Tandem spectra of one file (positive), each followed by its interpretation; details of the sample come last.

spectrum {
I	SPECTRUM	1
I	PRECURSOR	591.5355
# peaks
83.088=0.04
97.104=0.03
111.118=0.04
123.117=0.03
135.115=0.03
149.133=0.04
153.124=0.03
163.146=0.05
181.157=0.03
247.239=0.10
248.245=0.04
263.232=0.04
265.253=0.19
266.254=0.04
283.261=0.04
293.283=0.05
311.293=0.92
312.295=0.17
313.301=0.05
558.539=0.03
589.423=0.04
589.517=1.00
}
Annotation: The ion is C38H71O4+. Retention 568 s.

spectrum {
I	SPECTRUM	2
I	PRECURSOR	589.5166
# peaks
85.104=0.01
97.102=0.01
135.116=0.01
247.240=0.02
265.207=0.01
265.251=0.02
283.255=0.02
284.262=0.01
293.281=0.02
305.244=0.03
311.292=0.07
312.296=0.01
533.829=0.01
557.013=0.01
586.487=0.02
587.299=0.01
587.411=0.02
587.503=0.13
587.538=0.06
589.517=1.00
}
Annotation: Ion formula probably C36H70NaO4+. This scan alone may not settle the call. Retention 563 s.

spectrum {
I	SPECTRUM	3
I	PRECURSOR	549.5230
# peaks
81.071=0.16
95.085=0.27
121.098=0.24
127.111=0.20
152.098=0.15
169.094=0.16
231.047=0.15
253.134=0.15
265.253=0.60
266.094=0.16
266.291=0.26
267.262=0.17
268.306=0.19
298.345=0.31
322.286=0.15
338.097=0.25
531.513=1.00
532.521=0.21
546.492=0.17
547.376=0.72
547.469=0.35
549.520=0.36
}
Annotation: Ion formula probably C36H69O3+. Another ion of the same compound would help confirm this. Retention 565 s.

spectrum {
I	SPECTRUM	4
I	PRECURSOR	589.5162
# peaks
83.088=0.01
95.087=0.01
97.101=0.01
121.102=0.01
135.116=0.02 <C10H15+>
137.131=0.01
149.132=0.01
163.145=0.01
199.171=0.01
247.240=0.06
248.243=0.01
263.238=0.01
265.251=0.09
266.256=0.01
283.262=0.02 <C18H35O2+>
293.282=0.02
311.292=0.42 <C20H39O2+>
312.296=0.07
587.501=0.05
589.517=1.00 <precursor>
}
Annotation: C36H70NaO4+; most likely C36H70O4 as [M+Na]+. No structure assigned. Confidence 0.73. Retention 566 s.

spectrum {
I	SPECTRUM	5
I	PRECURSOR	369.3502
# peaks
81.073=0.04
95.086=0.06 <C7H11+>
97.102=0.03 <C7H13+>
107.086=0.04 <C8H11+>
109.102=0.08 <C8H13+>
121.102=0.05 <C9H13+>
123.118=0.05 <C9H15+>
133.100=0.05 <C10H13+>
135.117=0.11 <C10H15+>
147.116=0.21 <C11H15+>
149.130=0.06
151.147=0.03 <C11H19+>
159.116=0.04 <C12H15+>
161.131=0.16 <C12H17+>
175.146=0.05
189.161=0.04
215.178=0.06 <C16H23+>
243.207=0.04
257.221=0.04
259.242=0.03 <C19H31+>
287.273=0.04 <C21H35+ loss of C6H10>
369.350=1.00 <precursor>
}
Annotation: Tentatively Cholesterol, CC(C)CCCC(C)C1CCC2C3CC=C4CC(O)CCC4(C)C3CCC12C (C27H46O, [M+H-H2O]+). Class: Steroids and steroid derivatives. Confidence 0.60. Retention 568 s.
Ranked candidates for C27H46O [M+H-H2O]+: Cholesterol, CC(C)CCCC(C)C1CCC2C3CC=C4CC(O)CCC4(C)C3CCC12C 60%; not listed 40%

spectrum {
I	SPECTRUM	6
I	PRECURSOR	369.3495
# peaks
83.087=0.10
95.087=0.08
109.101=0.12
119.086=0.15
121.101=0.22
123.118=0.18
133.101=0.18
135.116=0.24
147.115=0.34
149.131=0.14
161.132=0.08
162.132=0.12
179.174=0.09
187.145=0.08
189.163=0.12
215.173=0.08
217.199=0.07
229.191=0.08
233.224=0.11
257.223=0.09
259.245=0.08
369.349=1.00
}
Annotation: Ion formula probably C27H45+. This scan alone may not settle the call. Retention 566 s.

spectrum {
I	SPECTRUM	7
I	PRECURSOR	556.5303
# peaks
247.240=0.05 <C18H31+>
252.269=0.20 <C17H34N+>
264.268=1.00 <C18H34N+>
265.269=0.33
282.277=0.40 <C18H36NO+>
283.280=0.13
300.290=0.18 <C18H38NO2+>
318.302=0.14 <C18H40NO3+>
488.301=0.05
506.490=0.07 <C33H64NO2+ loss of CH6O2>
518.491=0.17
519.500=0.12
536.506=0.40
537.505=0.49
538.519=0.31 <C34H68NO3+ loss of H2O>
539.477=0.07
539.530=0.09
553.854=0.06
554.376=0.05
554.565=0.05
554.876=0.05
556.531=0.50 <precursor>
}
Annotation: Likely the lipid Cer 34:0;O3 (C34H69NO4, [M+H]+). Confidence 0.70. Retention 563 s.

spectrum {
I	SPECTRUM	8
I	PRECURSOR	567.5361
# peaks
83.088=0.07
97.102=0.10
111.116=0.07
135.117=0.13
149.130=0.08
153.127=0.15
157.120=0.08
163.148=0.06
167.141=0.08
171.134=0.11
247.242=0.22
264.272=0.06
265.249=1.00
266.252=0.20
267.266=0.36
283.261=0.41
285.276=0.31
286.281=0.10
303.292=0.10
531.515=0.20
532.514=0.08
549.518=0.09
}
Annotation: The ion is C36H71O4+. This scan alone may not settle the call. Some main peaks are unassigned, so the spectrum may be mixed. Retention 563 s.

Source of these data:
Organism: Homo sapiens
Mass spectrometer: impact
Run details: method: C18 reverse phase, ESI positive, Maxis Impact HD; material: feces; clinical group: healthy; time: day 18; extract: ethanol-water (9:1)
Project: Malawi Legume Study
